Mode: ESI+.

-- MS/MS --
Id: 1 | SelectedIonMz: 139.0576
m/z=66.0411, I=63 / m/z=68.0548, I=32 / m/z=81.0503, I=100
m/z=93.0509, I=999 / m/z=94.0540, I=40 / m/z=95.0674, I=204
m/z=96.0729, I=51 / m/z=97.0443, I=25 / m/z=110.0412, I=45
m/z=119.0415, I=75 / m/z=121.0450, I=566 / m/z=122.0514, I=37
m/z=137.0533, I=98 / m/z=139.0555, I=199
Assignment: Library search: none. Formula: undetermined. Losses from the precursor: CO2 to 95.0674, CH2O2 to 93.0509. Retention 18 s.

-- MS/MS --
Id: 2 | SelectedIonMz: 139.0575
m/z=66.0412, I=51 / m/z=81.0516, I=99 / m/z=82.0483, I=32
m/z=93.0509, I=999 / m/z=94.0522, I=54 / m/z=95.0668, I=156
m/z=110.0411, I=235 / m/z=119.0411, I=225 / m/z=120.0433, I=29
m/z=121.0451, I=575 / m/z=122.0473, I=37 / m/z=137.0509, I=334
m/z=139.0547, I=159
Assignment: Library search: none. Formula: undetermined. Losses from the precursor: CO2 to 95.0668, CH2O2 to 93.0509. Retention 24 s.

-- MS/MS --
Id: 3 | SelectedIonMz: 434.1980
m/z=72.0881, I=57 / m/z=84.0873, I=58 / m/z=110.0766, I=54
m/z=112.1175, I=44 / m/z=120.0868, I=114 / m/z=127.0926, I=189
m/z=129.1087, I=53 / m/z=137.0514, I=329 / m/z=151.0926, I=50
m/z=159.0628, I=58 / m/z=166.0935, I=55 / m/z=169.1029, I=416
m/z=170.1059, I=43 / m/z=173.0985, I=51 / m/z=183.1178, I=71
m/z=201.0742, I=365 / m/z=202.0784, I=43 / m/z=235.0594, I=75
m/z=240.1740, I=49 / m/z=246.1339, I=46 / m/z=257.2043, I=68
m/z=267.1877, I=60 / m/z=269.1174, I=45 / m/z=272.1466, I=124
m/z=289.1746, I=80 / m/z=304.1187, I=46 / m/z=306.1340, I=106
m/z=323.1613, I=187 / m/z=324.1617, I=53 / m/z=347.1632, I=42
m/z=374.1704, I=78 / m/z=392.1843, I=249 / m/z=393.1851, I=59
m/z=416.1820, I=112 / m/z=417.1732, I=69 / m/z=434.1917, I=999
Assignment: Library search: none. Formula: undetermined. Losses from the precursor: NH3 to 417.1732, C6H10O5 to 272.1466. Low-mass fragments fit 169.1029 C13H13+. Retention 50 s.

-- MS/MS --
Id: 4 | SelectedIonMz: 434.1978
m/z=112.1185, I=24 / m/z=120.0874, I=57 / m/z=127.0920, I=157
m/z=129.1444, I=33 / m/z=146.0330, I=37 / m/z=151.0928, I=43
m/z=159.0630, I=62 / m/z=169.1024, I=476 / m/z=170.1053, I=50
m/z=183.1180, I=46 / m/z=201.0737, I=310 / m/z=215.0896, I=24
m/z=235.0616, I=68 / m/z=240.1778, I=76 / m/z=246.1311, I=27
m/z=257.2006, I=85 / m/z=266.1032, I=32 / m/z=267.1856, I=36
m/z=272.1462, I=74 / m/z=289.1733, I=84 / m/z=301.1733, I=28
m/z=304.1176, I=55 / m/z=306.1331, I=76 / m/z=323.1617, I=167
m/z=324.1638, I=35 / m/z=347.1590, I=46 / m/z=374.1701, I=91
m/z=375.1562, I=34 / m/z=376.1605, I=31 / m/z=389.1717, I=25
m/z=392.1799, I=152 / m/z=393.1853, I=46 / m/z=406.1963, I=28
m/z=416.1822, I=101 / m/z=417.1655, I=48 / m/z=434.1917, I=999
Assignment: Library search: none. Formula: undetermined. Losses from the precursor: C6H10O5 to 272.1462. Low-mass fragments fit 169.1024 C13H13+. Retention 59 s.

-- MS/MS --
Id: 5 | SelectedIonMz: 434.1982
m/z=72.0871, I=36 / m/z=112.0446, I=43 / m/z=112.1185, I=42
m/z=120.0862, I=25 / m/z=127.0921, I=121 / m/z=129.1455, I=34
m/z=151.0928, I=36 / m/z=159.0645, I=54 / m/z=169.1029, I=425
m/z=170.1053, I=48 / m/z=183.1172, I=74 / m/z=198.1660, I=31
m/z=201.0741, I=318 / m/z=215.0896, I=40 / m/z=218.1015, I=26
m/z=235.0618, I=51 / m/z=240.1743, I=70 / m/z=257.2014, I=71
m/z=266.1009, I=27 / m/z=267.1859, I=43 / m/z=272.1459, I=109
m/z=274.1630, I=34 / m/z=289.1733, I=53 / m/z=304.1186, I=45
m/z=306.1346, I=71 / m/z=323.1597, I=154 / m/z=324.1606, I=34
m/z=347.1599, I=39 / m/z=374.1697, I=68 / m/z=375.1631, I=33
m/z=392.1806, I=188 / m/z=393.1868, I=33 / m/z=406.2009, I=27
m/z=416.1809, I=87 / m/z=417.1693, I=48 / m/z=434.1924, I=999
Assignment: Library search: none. Formula: undetermined. Losses from the precursor: NH3 to 417.1693, C6H10O5 to 272.1459. Low-mass fragments fit 169.1029 C13H13+. Retention 60 s.

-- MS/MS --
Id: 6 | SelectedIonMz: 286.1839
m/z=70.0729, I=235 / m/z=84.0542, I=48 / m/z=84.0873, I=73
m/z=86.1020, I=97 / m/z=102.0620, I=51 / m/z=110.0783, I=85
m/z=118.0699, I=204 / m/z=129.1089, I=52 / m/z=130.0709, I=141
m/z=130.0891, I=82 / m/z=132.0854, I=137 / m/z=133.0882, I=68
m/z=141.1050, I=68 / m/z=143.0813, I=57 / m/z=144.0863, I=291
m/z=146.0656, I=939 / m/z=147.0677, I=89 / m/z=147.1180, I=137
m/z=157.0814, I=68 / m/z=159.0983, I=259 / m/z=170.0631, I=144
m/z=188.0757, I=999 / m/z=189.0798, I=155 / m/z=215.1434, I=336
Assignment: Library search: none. Tentative formulas, best first: C15H28NO2S+ (54% of fragment height). The first would be C15H27NO2S as [M+H]+. Low-mass fragments fit 147.1180 C11H15+. Retention 83 s.

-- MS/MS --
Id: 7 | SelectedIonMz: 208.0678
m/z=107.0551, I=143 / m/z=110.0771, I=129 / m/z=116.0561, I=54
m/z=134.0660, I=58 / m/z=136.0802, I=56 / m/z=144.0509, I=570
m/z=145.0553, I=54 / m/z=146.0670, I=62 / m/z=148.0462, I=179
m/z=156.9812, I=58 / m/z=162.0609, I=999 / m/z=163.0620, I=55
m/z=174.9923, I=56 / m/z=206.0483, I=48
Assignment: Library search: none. Formula: undetermined. Losses from the precursor: C2H4O2 to 148.0462, CH2O2 + H2O to 144.0509. Retention 108 s.

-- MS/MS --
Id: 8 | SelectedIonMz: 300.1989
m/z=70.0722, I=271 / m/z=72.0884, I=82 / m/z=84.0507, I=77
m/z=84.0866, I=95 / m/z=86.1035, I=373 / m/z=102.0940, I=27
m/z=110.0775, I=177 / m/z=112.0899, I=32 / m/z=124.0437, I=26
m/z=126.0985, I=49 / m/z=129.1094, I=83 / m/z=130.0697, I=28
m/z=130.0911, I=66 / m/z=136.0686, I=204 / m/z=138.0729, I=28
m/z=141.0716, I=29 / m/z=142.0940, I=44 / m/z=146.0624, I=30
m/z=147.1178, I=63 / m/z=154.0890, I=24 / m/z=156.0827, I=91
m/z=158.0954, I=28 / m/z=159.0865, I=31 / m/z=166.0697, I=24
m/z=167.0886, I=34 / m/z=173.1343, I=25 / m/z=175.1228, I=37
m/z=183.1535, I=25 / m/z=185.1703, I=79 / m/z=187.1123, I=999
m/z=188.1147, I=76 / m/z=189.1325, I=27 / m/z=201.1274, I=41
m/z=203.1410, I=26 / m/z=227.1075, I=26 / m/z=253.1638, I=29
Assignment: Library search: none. Formula: undetermined. Low-mass fragments fit 156.0827 C11H10N+, 147.1178 C11H15+. Retention 147 s.

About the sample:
Organism: Mus musculus
Acquired on: impact
Study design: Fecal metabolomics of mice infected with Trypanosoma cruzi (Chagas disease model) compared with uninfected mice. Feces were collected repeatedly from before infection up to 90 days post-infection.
Sample: latitude and longitude as deposited: 32.84 N, 117.26 W; method: LC-MS C18 positive ESI, maXis Impact; infection phase: post; material: feces; health: healthy; treatment: uninfected control; extract: 50% methanol; time: day 64 post-infection
MassIVE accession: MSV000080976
